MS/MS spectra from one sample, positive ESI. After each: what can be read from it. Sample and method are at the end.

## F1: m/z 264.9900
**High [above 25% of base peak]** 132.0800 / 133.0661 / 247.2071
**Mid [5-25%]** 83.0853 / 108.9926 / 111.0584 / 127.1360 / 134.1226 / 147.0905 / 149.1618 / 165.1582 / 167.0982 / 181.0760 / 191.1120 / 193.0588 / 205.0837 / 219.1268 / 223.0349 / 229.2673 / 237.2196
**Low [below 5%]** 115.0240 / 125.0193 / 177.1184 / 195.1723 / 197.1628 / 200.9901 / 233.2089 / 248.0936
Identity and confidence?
Likely inorganic or metal-containing ion. This scan alone may not settle the call. Estimated probability 0.78. Elutes at 5392 s.

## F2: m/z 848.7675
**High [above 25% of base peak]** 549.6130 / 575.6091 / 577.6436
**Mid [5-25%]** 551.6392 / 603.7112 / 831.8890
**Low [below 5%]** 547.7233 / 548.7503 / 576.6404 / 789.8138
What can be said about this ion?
Fragments: 576.6404 C40H82N+, 575.6091 C40H79O+. C53H102NO6+; most likely C53H98O6 as [M+NH4]+. No structure assigned. Elutes at 5264 s.

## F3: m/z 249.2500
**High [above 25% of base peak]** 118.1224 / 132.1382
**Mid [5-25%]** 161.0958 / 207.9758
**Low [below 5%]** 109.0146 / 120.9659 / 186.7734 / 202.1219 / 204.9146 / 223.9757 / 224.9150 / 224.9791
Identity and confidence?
No confident match or formula. Elutes at 5363 s.

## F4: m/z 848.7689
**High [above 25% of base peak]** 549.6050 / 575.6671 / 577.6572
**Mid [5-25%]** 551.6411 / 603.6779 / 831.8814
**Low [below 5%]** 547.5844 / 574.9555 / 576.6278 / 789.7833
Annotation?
Composition C53H102NO6+; not identified further. This scan alone may not settle the call. Elutes at 5390 s.

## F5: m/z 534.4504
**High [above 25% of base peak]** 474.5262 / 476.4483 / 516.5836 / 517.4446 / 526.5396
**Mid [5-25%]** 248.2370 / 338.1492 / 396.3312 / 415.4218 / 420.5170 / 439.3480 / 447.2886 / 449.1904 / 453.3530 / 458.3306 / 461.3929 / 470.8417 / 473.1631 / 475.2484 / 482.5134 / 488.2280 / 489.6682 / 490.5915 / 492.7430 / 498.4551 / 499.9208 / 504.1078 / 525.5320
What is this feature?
Ion formula probably C33H60NO4+. This scan alone may not settle the call. Some main peaks are unassigned, so the spectrum may be mixed. Elutes at 5353 s.

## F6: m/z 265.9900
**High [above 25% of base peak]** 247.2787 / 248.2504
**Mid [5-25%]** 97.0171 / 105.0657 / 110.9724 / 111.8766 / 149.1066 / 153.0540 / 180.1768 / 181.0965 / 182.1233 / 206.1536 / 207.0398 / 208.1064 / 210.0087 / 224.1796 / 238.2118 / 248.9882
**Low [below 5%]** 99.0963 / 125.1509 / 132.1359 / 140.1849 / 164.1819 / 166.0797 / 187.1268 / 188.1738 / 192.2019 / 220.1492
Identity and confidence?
No confident match or formula. Elutes at 5327 s.

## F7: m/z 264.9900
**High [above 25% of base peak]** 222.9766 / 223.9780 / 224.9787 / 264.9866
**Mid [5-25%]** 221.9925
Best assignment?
Likely inorganic or metal-containing ion. Estimated probability 0.80. Elutes at 5328 s.

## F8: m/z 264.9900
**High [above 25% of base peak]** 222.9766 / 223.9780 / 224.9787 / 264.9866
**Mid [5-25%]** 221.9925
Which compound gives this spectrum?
Likely inorganic or metal-containing ion. Estimated probability 0.80. Elutes at 5264 s.

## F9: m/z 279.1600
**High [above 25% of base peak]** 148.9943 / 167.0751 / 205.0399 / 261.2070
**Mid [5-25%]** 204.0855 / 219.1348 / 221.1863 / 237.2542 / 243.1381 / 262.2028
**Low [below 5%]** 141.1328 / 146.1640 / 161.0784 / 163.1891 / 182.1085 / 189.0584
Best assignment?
Ion formula probably C16H23O4+. This scan alone may not settle the call. Some main peaks are unassigned, so the spectrum may be mixed. Elutes at 5401 s.

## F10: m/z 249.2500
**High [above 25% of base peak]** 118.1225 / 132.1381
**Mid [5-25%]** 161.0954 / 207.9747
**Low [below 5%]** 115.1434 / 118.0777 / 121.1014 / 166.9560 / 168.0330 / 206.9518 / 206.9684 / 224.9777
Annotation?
No confident match or formula. Elutes at 5239 s.

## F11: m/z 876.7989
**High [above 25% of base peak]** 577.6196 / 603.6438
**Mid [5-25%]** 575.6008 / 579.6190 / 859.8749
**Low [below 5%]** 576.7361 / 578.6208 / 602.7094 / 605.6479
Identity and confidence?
Composition C55H106NO6+; not identified further. This scan alone may not settle the call. Elutes at 5297 s.

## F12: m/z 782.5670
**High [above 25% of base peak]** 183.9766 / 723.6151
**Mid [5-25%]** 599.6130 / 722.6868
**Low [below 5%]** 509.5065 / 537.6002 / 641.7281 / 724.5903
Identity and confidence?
Ion formula probably C44H81NO8P+. Some main peaks are unassigned, so the spectrum may be mixed. Elutes at 5283 s.

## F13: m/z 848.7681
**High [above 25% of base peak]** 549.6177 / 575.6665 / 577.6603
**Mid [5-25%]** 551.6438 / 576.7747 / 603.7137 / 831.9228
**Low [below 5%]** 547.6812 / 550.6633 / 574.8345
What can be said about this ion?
Ion formula probably C53H102NO6+. Elutes at 5326 s.

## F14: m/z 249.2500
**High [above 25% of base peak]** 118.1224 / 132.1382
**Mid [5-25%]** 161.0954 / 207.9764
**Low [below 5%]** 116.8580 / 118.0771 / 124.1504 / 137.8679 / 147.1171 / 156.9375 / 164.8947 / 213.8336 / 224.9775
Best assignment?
No confident match or formula. Elutes at 5301 s.

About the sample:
Species: Papio anubis
MS platform: LTQ Orbitrap Velos (Thermo Scientific)
Material: fetal cardiac tissue
Project: MetaboLights MTBLS426 - GNPS Sexual dimorphism in the fetal cardiac response to maternal nutrient restriction.
